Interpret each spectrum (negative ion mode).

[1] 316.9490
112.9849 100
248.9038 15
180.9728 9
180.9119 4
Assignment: Likely inorganic or metal-containing ion. (p = 0.80). RT = 3.5 min Collision energy 25.

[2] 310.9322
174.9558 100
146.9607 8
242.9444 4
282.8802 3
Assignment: Likely inorganic or metal-containing ion. (p = 0.80). RT = 3.5 min Collision energy 25.

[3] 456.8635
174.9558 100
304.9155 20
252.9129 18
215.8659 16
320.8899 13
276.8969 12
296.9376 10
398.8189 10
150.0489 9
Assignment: Likely inorganic or metal-containing ion. (p = 0.80). RT = 3.5 min Collision energy 25.

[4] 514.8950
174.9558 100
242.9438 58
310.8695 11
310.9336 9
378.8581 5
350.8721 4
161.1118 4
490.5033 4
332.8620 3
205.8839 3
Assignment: Likely inorganic or metal-containing ion. (p = 0.80). RT = 3.4 min Collision energy 25.

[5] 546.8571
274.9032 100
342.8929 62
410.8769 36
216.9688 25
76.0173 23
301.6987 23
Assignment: Likely inorganic or metal-containing ion. (p = 0.80). RT = 3.5 min Collision energy 25.

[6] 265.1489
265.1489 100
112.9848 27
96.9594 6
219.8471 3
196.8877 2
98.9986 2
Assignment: Tentative composition C12H25O4S-. RT = 3.5 min Collision energy 25.

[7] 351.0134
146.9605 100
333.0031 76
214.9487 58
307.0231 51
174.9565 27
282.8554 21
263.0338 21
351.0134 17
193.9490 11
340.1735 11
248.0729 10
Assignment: The ion is C16H8NaO8-. This ion alone may not settle the call. Some main peaks are unassigned, so the spectrum may be mixed. RT = 3.5 min Collision energy 25.

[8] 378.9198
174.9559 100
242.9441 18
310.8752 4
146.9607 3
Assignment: Likely inorganic or metal-containing ion. (p = 0.80). RT = 3.5 min Collision energy 25.

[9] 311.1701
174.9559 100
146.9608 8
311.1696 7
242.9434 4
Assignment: Tentative composition C17H27O3S-. This spectrum alone may not be enough to confirm it. Some main peaks are unassigned, so the spectrum may be mixed. The spectrum may be mixed. RT = 3.4 min Collision energy 25.

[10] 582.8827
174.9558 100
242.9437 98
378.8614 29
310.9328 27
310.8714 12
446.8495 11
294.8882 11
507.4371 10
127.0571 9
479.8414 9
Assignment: Likely inorganic or metal-containing ion. (p = 0.80). RT = 3.5 min Collision energy 25.

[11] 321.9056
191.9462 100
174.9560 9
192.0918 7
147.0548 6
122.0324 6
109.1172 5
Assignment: Likely inorganic or metal-containing ion. This scan alone may not settle the call. (p = 0.78). RT = 3.5 min Collision energy 25.

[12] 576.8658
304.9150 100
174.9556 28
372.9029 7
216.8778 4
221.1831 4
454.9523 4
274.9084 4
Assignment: Likely inorganic or metal-containing ion. (p = 0.80). RT = 3.5 min Collision energy 25.

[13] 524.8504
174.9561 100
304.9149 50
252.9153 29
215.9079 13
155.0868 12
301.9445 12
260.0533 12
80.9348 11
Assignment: Likely inorganic or metal-containing ion. (p = 0.80). RT = 3.5 min Collision energy 25.

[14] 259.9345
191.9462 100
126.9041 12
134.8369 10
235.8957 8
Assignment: Likely inorganic or metal-containing ion. (p = 0.65). RT = 3.5 min Collision energy 25.

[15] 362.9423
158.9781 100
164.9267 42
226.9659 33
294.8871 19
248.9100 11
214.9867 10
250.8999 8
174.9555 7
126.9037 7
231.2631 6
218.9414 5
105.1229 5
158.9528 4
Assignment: Likely inorganic or metal-containing ion. (p = 0.80). RT = 3.5 min Collision energy 25.

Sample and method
Species: Homo sapiens
MS platform: ABI Sciex 6600 TripleTOF
Strain: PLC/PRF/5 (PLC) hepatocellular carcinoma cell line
Material: Cultured cells
Genotype: circLARP2 knockout
Run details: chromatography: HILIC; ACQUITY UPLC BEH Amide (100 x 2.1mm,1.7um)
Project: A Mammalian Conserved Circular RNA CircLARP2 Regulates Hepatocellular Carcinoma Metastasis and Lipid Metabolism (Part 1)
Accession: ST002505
